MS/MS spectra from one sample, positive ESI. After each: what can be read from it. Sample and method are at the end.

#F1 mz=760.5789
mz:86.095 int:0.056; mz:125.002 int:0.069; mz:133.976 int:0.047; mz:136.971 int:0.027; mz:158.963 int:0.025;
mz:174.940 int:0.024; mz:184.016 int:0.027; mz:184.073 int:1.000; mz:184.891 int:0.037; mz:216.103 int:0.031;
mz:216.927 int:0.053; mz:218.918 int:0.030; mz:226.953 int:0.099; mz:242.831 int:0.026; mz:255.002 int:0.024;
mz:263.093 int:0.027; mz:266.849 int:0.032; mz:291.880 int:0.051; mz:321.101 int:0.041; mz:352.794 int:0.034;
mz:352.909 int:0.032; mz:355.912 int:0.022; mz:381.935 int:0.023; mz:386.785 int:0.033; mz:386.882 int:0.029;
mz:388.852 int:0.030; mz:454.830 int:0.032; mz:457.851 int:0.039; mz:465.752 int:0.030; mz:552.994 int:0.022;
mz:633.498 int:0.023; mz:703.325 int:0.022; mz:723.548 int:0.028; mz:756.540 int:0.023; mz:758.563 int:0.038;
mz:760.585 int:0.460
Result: Likely the lipid PC 34:1 (C42H82NO8P, [M+H]+). A better scan would help confirm this. Confidence 0.85. Observed at 444 s.
Peak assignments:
  86.095 C5H12N+
  184.073 C5H15NO4P+
  760.585 precursor

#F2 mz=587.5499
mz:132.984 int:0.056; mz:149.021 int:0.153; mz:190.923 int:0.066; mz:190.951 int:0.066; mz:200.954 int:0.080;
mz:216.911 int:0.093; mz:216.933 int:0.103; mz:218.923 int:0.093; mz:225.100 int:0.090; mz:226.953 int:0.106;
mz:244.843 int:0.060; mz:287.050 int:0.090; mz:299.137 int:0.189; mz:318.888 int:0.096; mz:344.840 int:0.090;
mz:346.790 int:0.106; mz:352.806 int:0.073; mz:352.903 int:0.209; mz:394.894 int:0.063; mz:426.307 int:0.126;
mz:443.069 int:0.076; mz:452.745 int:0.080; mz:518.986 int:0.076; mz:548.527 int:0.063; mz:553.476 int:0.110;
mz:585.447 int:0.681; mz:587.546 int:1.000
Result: The ion is C36H72N2NaO2+. This ion alone may not settle the call. Much of the strong signal is not assigned to this ion. Observed at 444 s.

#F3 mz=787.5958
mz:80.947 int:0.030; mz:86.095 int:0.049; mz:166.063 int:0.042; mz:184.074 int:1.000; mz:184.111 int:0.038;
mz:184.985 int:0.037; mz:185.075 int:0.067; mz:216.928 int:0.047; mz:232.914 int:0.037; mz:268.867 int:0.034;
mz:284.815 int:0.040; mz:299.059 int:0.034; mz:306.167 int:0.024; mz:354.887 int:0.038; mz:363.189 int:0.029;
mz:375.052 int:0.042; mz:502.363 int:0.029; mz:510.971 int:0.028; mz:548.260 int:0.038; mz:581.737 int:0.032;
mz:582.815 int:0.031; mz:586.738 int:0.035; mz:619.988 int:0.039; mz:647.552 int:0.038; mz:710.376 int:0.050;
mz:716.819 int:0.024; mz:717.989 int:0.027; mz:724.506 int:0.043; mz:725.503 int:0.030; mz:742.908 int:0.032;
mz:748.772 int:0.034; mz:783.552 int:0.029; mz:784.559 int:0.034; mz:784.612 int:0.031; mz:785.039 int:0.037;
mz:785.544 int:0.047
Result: Tentative composition C43H84N2O8P+. Confidence 0.64. Observed at 444 s.
Peak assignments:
  86.095 C5H12N+
  166.063 C5H13NO3P+

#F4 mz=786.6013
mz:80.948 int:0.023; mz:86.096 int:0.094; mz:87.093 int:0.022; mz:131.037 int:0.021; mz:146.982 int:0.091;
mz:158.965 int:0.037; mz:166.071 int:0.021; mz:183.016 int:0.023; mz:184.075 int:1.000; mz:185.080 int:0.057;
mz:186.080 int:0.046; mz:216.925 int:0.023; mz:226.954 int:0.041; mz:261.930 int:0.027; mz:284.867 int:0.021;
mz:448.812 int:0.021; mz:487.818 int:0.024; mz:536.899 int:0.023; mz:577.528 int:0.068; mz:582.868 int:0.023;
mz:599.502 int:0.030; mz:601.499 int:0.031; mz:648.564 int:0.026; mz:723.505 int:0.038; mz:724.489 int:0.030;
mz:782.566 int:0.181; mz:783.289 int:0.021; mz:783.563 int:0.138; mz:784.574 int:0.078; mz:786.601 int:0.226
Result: The ion is C44H85NO8P+. Class: Glycerophospholipids. A better scan would help confirm this. Confidence 0.95. Observed at 447 s.
Peak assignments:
  86.096 C5H12N+
  786.601 precursor

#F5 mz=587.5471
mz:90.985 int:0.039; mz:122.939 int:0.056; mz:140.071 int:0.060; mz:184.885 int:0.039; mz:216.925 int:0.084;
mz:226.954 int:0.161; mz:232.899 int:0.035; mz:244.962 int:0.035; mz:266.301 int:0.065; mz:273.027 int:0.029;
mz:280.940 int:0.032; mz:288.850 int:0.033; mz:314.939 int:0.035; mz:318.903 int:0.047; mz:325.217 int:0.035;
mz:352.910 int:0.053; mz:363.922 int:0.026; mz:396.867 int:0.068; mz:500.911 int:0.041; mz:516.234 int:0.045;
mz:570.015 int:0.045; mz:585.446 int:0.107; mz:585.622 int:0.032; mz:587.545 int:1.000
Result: Tentative composition C36H72N2NaO2+. This ion alone may not settle the call. Observed at 447 s.

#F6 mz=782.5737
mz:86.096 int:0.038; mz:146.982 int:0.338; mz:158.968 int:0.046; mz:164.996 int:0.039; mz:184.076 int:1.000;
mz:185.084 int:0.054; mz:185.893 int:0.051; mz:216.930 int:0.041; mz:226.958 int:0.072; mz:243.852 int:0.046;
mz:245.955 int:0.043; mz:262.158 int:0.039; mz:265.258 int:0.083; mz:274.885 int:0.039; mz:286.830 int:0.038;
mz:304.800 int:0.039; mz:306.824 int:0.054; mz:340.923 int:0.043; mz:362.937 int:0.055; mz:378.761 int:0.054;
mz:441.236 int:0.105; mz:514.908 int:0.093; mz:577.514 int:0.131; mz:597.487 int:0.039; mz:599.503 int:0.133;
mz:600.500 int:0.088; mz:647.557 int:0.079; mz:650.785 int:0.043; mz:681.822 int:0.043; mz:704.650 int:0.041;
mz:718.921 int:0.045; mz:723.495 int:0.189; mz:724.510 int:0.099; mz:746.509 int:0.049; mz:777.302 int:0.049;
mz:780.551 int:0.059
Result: C44H81NO8P+; most likely C44H80NO8P as [M+H]+. No structure assigned. Confidence 0.72. Observed at 448 s.
Peak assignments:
  158.968 CH4O7P+
  184.076 C12H10NO+
  599.503 C39H67O4+
  600.500 C38H66NO4+
  723.495 C41H72O8P+

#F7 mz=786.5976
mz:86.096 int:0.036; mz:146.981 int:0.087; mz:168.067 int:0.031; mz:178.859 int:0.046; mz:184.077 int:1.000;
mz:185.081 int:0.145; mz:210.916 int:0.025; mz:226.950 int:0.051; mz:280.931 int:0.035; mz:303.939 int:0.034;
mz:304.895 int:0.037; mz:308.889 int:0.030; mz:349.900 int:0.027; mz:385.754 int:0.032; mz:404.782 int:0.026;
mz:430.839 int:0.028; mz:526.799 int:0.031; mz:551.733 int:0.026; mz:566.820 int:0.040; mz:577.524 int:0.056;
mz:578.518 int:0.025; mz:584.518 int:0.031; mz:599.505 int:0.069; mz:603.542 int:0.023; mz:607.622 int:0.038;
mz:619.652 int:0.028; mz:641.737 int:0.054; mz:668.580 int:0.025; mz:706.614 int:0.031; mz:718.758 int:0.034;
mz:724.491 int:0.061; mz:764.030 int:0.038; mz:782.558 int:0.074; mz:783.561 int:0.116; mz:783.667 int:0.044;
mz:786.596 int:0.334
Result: Tentative composition C44H85NO8P+. Class: Glycerophospholipids. Confidence 0.90. Observed at 450 s.
Peak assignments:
  184.077 C12H10NO+
  577.524 C37H69O4+
  786.596 precursor

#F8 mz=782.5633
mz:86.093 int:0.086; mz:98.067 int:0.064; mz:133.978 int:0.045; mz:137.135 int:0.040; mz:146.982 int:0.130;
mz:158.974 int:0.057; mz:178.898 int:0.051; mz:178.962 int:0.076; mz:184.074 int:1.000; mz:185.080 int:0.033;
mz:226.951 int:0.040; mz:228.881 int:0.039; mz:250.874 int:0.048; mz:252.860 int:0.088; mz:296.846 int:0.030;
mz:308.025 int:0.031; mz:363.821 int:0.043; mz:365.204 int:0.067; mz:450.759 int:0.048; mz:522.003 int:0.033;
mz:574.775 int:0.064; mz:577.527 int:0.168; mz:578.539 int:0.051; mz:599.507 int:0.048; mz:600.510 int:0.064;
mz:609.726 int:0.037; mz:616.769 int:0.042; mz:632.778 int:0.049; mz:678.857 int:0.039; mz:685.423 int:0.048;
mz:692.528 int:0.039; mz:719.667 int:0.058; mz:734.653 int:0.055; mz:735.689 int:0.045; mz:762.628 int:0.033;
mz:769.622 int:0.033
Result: Tentative composition C42H82NNaO8P+. Confidence 0.72. Observed at 450 s.
Peak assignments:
  146.982 C2H5NaO4P+

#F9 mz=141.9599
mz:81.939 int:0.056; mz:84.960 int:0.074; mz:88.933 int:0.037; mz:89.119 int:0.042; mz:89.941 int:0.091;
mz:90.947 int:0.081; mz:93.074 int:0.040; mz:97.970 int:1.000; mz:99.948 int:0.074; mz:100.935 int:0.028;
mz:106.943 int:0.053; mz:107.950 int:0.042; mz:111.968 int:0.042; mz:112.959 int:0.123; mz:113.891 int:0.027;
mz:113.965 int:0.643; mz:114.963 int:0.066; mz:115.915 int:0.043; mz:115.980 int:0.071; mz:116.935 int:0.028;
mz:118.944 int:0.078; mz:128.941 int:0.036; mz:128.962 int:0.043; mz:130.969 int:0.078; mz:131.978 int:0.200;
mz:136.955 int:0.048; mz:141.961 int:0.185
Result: Likely inorganic or metal-containing ion. Confidence 0.80. Observed at 455 s.

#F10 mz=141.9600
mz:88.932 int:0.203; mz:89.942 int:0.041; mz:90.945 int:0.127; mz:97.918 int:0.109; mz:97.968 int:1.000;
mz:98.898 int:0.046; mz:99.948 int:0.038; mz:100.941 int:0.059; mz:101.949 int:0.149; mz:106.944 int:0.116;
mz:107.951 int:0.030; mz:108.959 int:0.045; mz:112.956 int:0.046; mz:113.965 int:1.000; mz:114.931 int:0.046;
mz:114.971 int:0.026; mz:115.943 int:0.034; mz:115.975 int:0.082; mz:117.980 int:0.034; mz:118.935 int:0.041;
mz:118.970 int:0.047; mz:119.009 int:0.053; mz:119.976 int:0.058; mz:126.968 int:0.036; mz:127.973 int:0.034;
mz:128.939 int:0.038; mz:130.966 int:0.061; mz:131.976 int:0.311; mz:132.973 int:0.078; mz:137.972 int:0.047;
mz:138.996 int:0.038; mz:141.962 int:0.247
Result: Likely inorganic or metal-containing ion. Confidence 0.80. Observed at 456 s.

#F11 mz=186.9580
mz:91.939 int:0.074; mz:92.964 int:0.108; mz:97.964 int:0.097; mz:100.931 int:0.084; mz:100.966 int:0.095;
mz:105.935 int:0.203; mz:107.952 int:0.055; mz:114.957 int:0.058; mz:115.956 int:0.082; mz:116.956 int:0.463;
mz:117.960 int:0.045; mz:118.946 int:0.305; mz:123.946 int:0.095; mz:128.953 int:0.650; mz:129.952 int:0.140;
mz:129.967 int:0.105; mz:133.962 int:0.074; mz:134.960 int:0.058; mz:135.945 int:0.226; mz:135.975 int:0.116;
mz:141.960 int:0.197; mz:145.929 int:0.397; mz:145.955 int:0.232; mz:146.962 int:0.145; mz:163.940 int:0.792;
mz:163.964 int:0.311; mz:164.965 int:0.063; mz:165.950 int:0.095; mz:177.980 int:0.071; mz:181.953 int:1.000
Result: Likely inorganic or metal-containing ion. Confidence 0.80. Observed at 456 s.

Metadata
Source: Homo sapiens
Instrument: maXis
Preparation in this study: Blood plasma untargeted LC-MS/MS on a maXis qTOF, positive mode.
Sample: method: LC-MS/MS positive mode maXis; clinical group: before antibiotics; material: blood plasma; treatment: probe drugs (omeprazole, dextromethorphan, caffeine, midazolam); time: 120 min after dosing
Study: INN - Drug Metabolism Blood
